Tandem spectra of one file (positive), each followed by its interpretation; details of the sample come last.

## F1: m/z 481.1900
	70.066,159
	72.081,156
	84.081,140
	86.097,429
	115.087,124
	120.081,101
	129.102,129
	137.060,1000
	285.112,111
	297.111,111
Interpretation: Small ions: 120.081 C8H10N+, 115.087 C5H11N2O+, 86.097 C5H12N+, 84.081 C5H10N+, 72.081 C4H10N+, 70.066 C4H8N+. Observed at 2.7 min.

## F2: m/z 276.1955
	60.045,18 [C2H6NO+]
	81.070,25 [C6H9+]
	95.086,29 [C7H11+]
	108.081,24 [C7H10N+]
	110.097,34 [C7H12N+]
	121.101,27 [C9H13+]
	122.097,111 [C8H12N+]
	228.127,18
	246.138,21
	276.196,1000 [C17H26NO2+ precursor]
Interpretation: C17H26NO2+; most likely C17H25NO2 as [M+H]+. No structure assigned. Estimated probability 0.79. Observed at 2.7 min.
Structure candidates for C17H25NO2 [M+H]+, most likely first: 7% Magellanine, CC1=CC(=O)C23CC4CN(C)CCC4C2C(O)CC3C1 | 3% Lycoflexine, CC1CC(=O)C23CCCN4CCCC2(C4)C(=O)CC3C1 | 90% not listed

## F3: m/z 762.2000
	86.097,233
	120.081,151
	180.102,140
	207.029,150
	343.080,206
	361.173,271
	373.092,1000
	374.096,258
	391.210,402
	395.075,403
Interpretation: Small ions: 120.081 C8H10N+, 86.097 C5H12N+. Observed at 2.9 min.

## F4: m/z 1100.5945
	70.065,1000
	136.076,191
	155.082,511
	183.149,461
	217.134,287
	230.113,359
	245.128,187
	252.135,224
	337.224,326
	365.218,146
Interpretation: Small ions: 70.065 C4H8N+. Observed at 3.0 min.

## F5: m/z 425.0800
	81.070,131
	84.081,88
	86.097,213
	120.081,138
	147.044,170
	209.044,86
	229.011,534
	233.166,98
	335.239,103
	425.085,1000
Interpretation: Small ions: 120.081 C8H10N+, 86.097 C5H12N+, 84.081 C5H10N+, 81.070 C6H9+. Observed at 3.0 min.

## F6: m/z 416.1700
	86.097,164 [C5H12N+]
	95.086,146 [C7H11+]
	109.101,121 [C8H13+]
	165.019,646 [C8H5O4+]
	183.029,542 [C8H7O5+]
	285.076,1000 [C16H13O5+]
	286.079,207
	375.214,120
	381.280,143
	399.292,121
Interpretation: Tentative composition C22H26NO7+. Estimated probability 0.61. Observed at 3.0 min.

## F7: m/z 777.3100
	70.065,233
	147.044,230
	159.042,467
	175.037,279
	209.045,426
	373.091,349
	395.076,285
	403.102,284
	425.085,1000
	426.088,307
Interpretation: Small ions: 70.065 C4H8N+. Observed at 3.0 min.

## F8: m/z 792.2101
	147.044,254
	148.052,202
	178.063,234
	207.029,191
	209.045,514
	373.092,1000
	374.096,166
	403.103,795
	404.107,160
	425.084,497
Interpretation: No confident match or formula. Observed at 3.0 min.

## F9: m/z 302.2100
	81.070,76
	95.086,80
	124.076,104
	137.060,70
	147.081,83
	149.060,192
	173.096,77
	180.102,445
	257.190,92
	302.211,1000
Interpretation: Formula candidates: C19H28NO2+ 0.63. Under C19H28NO2+: main product ions: 257.190 C18H25O+, 180.102 C10H14NO2+, 173.096 C12H13O+, 149.060 C9H9O2+, 147.081 C10H11O+, 137.060 C8H9O2+, 95.086 C7H11+, 81.070 C6H9+. Observed at 3.1 min.

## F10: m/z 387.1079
	131.049,284 [C9H7O+]
	137.060,207 [C8H9O2+]
	150.068,190 [C9H10O2+•]
	162.068,432 [C10H10O2+•]
	207.029,368 [C10H7O5+]
	209.045,171 [C10H9O5+]
	245.045,171 [C13H9O5+]
	263.055,226 [C13H11O6+]
	337.071,273 [C19H13O6+ (CH6O2 lost)]
	387.108,1000 [C20H19O8+ precursor]
Interpretation: [M+H]+ of C20H18O8; a weak lead is Cleomiscosin B, COc1cc(C2Oc3c(c(OC)cc4ccc(=O)oc34)OC2CO)ccc1O or something close to it. Likely class: Coumarinolignans. Estimated probability 0.51. Observed at 3.2 min.
Structure candidates for C20H18O8 [M+H]+, most likely first: 25% Cleomiscosin A, COc1cc(C2Oc3c(OC)cc4ccc(=O)oc4c3OC2CO)ccc1O | 21% Cleomiscosin B, COc1cc(C2Oc3c(c(OC)cc4ccc(=O)oc34)OC2CO)ccc1O | 6% COc1ccc(C2Oc3c(OC)cc4ccc(=O)oc4c3OC2CO)cc1O | 48% not listed

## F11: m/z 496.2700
	81.070,594 [C6H9+]
	95.086,773 [C7H11+]
	107.086,553 [C8H11+]
	109.102,618 [C8H13+]
	126.022,610 [C2H8NO3S+]
	159.117,588 [C12H15+]
	269.190,1000 [C19H25O+]
	307.242,570 [C23H31+]
	335.237,567 [C24H31O+]
	353.248,519 [C24H33O2+]
Interpretation: C26H42NO6S+; most likely C26H41NO6S as [M+H]+. No structure assigned. Likely class: Steroids and steroid derivatives. Estimated probability 0.79. Observed at 3.3 min.
Structure candidates, most likely first: 11% CC(=CCC(=O)NCCS(=O)(=O)O)C1CCC2C3C(=O)CC4CC(O)CCC4(C)C3CCC12C as [M+H]+ (in silico) | 6% CC(CCC(=O)NCCS(=O)(=O)O)C1CCC2C3CCC4CC(O)CCC4(C)C3=CC(=O)C12C as [M+H]+ (in silico) | 3% CC(C=CC(=O)NCCS(=O)(=O)O)C1CCC2C3C(O)C(O)C4CC(O)CCC4(C)C3CCC12C as [M+H-H2O]+ | 80% not listed

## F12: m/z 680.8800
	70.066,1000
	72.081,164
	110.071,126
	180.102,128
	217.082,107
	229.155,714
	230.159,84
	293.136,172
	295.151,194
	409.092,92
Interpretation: Small ions: 72.081 C4H10N+, 70.066 C4H8N+. Observed at 3.3 min.

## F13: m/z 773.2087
	131.049,307 [C9H7O+]
	161.060,242 [C10H9O2+]
	162.068,818 [C10H10O2+•]
	207.029,180 [C10H7O5+]
	209.045,123 [C10H9O5+]
	337.071,660 [C19H13O6+]
	338.074,132
	369.097,151 [C20H17O7+]
	387.108,1000 [C20H19O8+]
	388.111,193
Interpretation: Likely Cleomiscosin A, COc1cc(C2Oc3c(OC)cc4ccc(=O)oc4c3OC2CO)ccc1O or a close isomer (C20H18O8, [2M+H]+). This ion alone may not settle the call. Estimated probability 0.77. Observed at 3.4 min.

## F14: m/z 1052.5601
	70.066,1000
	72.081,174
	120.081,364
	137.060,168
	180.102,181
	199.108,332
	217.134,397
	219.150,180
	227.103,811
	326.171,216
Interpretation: Small ions: 120.081 C8H10N+, 72.081 C4H10N+, 70.066 C4H8N+. Observed at 3.6 min.

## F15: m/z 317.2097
	95.086,233 [C7H11+]
	107.086,191 [C8H11+]
	131.086,194 [C10H11+]
	133.101,227 [C10H13+]
	149.096,181 [C10H13O+]
	189.055,751 [C11H9O3+]
	253.195,389 [C19H25+ (CH2O2 + H2O lost)]
	271.205,380 [C19H27O+ (CH2O2 lost)]
	299.199,243 [C20H27O2+ (H2O lost)]
	317.210,1000 [C20H29O3+ precursor]
Interpretation: C20H29O3+; most likely C20H28O3 as [M+H]+. No structure assigned. Estimated probability 0.85. Observed at 3.7 min.
Structure candidates for C20H28O3 [M+H]+, most likely first: 48% CC(C)(O)c1ccc2c(c1)CCC1C(C)(C(=O)O)CCCC21C | 5% CC(C)c1ccc2c(c1)C(O)CC1C(C)(C(=O)O)CCCC21C | 47% not listed

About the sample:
Organism: Rattus norvegicus
Mass spectrometer: Q Exactive
Material: feces
Data set: ONR RatStudy
